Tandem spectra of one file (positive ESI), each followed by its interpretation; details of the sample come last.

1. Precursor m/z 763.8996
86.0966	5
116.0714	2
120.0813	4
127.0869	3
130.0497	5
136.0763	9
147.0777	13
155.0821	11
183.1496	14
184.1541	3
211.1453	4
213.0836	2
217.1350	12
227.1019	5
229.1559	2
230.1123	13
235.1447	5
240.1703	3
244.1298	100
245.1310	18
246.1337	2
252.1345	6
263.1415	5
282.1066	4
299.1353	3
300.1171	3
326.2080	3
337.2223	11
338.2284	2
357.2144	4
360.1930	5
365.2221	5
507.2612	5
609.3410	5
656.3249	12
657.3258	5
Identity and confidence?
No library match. No confident formula. Small ions: 136.0763 C8H10NO+, 86.0966 C5H12N+. Observed at 165 s.

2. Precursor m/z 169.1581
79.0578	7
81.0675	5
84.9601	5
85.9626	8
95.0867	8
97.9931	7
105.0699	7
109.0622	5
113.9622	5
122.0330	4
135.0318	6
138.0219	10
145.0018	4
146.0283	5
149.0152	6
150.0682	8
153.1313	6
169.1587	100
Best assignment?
The ion is C11H21O+. This scan alone may not settle the call. Observed at 213 s.

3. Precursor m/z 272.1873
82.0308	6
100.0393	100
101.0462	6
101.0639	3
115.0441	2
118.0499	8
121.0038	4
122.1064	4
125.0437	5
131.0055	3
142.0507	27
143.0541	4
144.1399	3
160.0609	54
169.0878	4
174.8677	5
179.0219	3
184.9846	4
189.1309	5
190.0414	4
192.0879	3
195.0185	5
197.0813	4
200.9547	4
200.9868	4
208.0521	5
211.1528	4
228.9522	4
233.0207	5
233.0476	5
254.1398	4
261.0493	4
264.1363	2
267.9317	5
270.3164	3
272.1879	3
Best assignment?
The ion is C14H26NO4+. This scan alone may not settle the call. Confidence 0.94. Observed at 259 s.
Assigned peaks: m/z 100.0393 C4H6NO2+ (loss of C10H20O2); m/z 118.0499 C4H8NO3+ (loss of C10H18O); m/z 142.0507 C6H8NO3+ (loss of C8H18O); m/z 160.0609 C6H10NO4+ (loss of C8H16); m/z 272.1879 precursor

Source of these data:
Source given for the study: Homo sapiens
MS platform: maXis
Sample metadata: setting: anaerobic; material: culture supernatant; strain: Clostridium sp. MSTE9; medium: tryptic soy broth; extract: SPE, 100% methanol elution; method: C18 reverse phase, positive ESI, maXis Impact HD
Title: HMP cultures full set
Keywords: bacteria, cultures, gut
MassIVE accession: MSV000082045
